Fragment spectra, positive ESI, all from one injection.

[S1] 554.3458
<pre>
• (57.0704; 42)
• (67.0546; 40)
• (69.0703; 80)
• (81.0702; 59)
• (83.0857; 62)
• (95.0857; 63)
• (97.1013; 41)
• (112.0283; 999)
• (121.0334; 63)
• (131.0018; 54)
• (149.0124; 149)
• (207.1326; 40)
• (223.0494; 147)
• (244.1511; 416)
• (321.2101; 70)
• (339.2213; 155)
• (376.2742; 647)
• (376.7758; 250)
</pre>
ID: Ion formula probably C26H53NO9P+. Class: Glycerophospholipids. A better scan would help confirm this. (p = 0.87). tR 7.7 min.
Annotated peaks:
57.0704 = C4H9+
67.0546 = C5H7+
69.0703 = C5H9+
81.0702 = C6H9+
83.0857 = C6H11+
95.0857 = C7H11+
97.1013 = C7H13+

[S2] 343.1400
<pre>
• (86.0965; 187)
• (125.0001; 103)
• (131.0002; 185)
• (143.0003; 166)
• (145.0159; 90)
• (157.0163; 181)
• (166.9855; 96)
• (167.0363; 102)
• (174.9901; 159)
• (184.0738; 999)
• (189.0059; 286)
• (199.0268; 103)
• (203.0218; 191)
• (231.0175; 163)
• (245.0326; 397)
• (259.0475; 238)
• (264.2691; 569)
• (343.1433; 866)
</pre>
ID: Small ions: 86.0965 C5H12N+. tR 7.8 min.

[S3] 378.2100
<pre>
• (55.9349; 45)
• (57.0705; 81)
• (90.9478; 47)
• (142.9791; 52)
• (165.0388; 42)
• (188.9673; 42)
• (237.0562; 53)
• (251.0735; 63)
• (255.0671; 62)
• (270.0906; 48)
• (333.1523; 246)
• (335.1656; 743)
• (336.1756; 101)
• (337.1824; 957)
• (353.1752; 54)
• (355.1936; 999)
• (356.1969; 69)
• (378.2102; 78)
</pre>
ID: Losses from the precursor: C2H7N to 333.1523. Small ions: 57.0705 C4H9+. tR 8.3 min.

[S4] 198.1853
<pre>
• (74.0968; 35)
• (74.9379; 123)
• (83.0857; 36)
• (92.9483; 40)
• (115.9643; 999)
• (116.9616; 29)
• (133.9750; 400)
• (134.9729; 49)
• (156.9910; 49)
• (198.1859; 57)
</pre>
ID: Ion formula probably C12H24NO+. The call may need more than this one scan. Some main peaks are unassigned, so the spectrum may be mixed. tR 9.0 min.

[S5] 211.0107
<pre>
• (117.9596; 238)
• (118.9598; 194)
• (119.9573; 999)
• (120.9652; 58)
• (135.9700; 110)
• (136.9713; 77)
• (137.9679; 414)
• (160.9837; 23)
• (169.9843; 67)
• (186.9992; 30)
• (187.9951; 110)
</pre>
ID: Reads as inorganic or metal-containing ion. (p = 0.80). tR 9.1 min.

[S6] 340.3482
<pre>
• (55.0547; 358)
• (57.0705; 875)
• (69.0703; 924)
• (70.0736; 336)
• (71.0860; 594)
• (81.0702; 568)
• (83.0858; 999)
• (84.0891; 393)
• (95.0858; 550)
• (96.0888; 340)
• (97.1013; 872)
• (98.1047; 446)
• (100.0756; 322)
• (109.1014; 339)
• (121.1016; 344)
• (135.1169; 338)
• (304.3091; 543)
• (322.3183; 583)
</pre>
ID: Small ions: 135.1169 C10H15+, 121.1016 C9H13+, 109.1014 C8H13+, 100.0756 C5H10NO+, 97.1013 C7H13+, 95.0858 C7H11+, 83.0858 C6H11+, 81.0702 C6H9+, 71.0860 C5H11+, 69.0703 C5H9+, 57.0705 C4H9+, 55.0547 C4H7+. tR 9.1 min.

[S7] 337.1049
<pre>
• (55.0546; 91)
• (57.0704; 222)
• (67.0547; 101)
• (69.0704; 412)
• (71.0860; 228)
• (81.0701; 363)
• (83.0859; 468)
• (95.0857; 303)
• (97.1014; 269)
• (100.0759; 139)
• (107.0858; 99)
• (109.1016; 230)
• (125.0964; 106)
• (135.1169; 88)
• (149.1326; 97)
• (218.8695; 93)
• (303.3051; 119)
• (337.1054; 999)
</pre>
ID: Ion C18H18NaO5+, likely [M+Na]+ of C18H18O5; structure open. (p = 0.77). tR 9.2 min.
Annotated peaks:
55.0546 = C4H7+
57.0704 = C4H9+
67.0547 = C5H7+
69.0704 = C5H9+
71.0860 = C5H11+
81.0701 = C6H9+
83.0859 = C6H11+
95.0857 = C7H11+
97.1014 = C7H13+
107.0858 = C8H11+
109.1016 = C8H13+
125.0964 = C8H13O+
135.1169 = C10H15+
337.1054 = C18H18NaO5+ precursor

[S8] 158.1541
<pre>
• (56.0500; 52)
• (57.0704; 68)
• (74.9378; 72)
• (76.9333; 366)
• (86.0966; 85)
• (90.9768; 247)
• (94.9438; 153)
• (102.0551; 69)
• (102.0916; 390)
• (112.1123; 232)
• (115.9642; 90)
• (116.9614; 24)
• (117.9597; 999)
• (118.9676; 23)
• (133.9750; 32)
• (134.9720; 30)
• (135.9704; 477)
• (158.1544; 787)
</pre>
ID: Ion formula probably C9H20NO+. Some main peaks are unassigned, so the spectrum may be mixed. tR 9.2 min.

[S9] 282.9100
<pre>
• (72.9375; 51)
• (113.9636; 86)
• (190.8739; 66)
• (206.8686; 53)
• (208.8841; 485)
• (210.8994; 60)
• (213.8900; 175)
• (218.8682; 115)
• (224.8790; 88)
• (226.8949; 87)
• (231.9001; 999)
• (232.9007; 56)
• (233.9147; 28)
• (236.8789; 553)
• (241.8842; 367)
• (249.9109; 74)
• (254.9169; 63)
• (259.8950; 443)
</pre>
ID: Reads as inorganic or metal-containing ion. (p = 0.80). tR 9.3 min.

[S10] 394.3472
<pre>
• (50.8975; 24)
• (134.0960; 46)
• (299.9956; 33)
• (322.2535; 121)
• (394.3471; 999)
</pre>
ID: Tentatively DODPA, CC(C)(C)CC(C)(C)c1ccc(Nc2ccc(C(C)(C)CC(C)(C)C)cc2)cc1 (C28H43N, [M+H]+). Class: Benzene and substituted derivatives. (p = 0.63). tR 9.5 min.
Annotated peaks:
134.0960 = C9H12N+
322.2535 = C23H32N+ loss of C5H12
394.3471 = C28H44N+ precursor
Ranked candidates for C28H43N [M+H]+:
DODPA, CC(C)(C)CC(C)(C)c1ccc(Nc2ccc(C(C)(C)CC(C)(C)C)cc2)cc1 0.63
CCC(C)CC(C)(C)c1ccc(Nc2ccc(C(C)(C)CC(C)(C)C)cc2)cc1 0.12
CCC(C)(C)C(C)(C)c1ccc(Nc2ccc(C(C)(C)C(C)(C)CC)cc2)cc1 0.06
CCCCCC(C)(C)c1ccc(Nc2ccc(C(C)(C)CCCCC)cc2)cc1 0.03
none of these 0.16

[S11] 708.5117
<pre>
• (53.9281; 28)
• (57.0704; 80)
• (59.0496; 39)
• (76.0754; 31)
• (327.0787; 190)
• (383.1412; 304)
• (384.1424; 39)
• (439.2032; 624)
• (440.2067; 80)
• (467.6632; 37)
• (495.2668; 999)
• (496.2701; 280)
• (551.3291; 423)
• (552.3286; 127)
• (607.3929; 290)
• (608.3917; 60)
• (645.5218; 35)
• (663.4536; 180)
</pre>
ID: Losses from the precursor: C2H7N to 663.4536. Small ions: 57.0704 C4H9+. tR 10.5 min.

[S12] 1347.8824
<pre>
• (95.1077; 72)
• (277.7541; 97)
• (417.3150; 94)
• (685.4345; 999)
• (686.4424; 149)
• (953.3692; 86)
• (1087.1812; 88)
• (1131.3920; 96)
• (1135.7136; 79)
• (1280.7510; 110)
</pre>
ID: The ion is C84H126NaO8P2+. Another ion of the same compound would help confirm this. Some main peaks are unassigned, so the spectrum may be mixed. tR 10.5 min.

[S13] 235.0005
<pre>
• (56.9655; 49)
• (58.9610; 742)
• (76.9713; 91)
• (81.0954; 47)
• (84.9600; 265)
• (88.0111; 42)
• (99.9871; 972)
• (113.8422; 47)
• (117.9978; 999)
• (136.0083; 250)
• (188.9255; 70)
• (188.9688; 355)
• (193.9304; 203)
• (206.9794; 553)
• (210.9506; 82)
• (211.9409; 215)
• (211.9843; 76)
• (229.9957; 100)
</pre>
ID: Reads as inorganic or metal-containing ion. (p = 0.80). tR 11.9 min.

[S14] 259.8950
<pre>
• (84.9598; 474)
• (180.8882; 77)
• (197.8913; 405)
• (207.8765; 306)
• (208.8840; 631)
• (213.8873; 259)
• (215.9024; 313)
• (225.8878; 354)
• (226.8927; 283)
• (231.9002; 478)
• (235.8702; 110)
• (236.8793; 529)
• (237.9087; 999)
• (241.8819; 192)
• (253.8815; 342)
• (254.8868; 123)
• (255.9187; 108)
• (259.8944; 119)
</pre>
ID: Reads as inorganic or metal-containing ion. (p = 0.80). tR 11.9 min.

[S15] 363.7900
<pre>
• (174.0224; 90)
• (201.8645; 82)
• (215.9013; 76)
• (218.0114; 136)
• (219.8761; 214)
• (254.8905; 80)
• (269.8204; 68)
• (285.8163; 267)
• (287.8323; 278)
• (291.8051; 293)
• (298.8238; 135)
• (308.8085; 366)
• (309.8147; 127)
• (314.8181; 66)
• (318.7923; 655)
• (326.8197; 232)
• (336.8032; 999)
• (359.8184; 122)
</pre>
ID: Reads as inorganic or metal-containing ion. (p = 0.80). tR 12.0 min.

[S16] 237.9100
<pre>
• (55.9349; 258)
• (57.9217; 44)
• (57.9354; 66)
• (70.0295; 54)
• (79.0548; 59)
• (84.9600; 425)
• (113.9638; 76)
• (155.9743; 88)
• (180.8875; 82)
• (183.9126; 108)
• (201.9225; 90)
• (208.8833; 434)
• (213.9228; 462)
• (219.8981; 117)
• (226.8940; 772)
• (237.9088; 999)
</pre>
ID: Reads as inorganic or metal-containing ion. (p = 0.80). tR 12.2 min.

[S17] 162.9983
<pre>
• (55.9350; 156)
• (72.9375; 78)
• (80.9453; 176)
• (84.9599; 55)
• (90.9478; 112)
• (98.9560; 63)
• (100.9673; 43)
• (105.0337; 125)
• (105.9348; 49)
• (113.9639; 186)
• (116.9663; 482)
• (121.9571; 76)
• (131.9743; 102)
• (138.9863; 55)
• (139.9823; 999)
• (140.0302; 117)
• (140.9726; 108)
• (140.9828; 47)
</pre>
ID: Reads as inorganic or metal-containing ion. (p = 0.80). tR 12.2 min.

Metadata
Species: Mus musculus
MS platform: Q Exactive
Extract: methanol-water (1:1)
Method: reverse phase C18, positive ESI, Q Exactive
Study: ABX 3D Mouse Plates 1-16
